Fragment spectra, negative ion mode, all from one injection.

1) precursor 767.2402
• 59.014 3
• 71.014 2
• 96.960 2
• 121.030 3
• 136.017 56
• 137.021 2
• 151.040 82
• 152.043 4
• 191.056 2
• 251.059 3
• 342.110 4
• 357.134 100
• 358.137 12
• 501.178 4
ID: Likely formula C35H44O19 ([M-H]-, ion C35H43O19-). Likely class: Lignan glycosides. Collision energy 27.5.
Annotated peaks: 136.017 C7H4O3-• | 151.040 C8H7O3-

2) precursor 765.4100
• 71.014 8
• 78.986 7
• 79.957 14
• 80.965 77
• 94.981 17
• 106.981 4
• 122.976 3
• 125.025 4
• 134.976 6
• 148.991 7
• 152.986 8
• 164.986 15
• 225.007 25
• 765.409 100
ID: Ion formula probably C37H65O14S-. Collision energy 27.5.
Annotated peaks: 71.014 C3H3O2- | 78.986 CH3O2S- | 80.965 HO3S- | 94.981 CH3O3S- | 106.981 C2H3O3S- | 122.976 C2H3O4S- | 125.025 C6H5O3- | 134.976 C3H3O4S- | 148.991 C4H5O4S- | 152.986 C3H5O5S- | 164.986 C4H5O5S- | 225.007 C6H9O7S- | 765.409 C37H65O14S- (precursor)

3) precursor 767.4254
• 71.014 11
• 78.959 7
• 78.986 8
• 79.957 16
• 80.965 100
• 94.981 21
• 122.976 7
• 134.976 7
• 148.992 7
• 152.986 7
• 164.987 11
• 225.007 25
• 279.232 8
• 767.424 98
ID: A weak lead: SQDG 28:1;O2, C37H68O14S, [M-H]-. Collision energy 27.5.
Annotated peaks: 71.014 C3H3O2- | 78.986 CH3O2S- | 80.965 HO3S- | 94.981 CH3O3S- | 122.976 C2H3O4S- | 134.976 C3H3O4S- | 148.992 C4H5O4S- | 164.987 C4H5O5S- | 225.007 C6H9O7S- | 767.424 C37H67O14S- (precursor)

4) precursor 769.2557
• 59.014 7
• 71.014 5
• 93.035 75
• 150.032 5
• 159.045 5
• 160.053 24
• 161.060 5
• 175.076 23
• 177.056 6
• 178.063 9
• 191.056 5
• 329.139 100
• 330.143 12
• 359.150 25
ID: Likely formula C35H46O19 ([M-H]-, ion C35H45O19-). Collision energy 27.5.

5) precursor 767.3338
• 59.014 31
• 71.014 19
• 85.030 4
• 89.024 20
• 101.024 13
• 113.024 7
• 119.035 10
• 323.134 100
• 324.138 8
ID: Small ions: 113.024 C5H5O3-, 101.024 C4H5O3-, 89.024 C3H5O3-, 71.014 C3H3O2-, 59.014 C2H3O2-. Possible markers: 89.024 (lactate). Formula: undetermined. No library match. Collision energy 27.5.

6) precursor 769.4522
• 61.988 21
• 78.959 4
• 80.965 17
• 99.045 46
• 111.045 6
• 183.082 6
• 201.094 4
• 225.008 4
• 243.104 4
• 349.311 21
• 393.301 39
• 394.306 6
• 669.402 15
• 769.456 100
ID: Small ions: 111.045 C6H7O2-, 99.045 C5H7O2-. Formula: undetermined. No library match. Collision energy 27.5.

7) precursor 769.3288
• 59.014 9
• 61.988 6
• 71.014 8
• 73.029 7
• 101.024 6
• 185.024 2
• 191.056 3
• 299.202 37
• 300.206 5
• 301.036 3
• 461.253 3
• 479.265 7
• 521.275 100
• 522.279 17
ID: Likely formula C37H54O17 ([M-H]-, ion C37H53O17-). Collision energy 27.5.

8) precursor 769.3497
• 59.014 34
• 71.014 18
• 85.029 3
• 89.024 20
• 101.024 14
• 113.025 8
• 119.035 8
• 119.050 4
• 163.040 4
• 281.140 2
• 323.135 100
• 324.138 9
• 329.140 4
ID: Small ions: 113.025 C5H5O3-, 101.024 C4H5O3-, 89.024 C3H5O3-, 71.014 C3H3O2-, 59.014 C2H3O2-. Possible markers: 89.024 (lactate). Formula: undetermined. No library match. Collision energy 27.5.

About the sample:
Species named by the depositors: Helianthus annuus
MS platform: Q Exactive
Dataset: Reference metabolome of Helianthus annuus, several tissues, redundant spectra removed
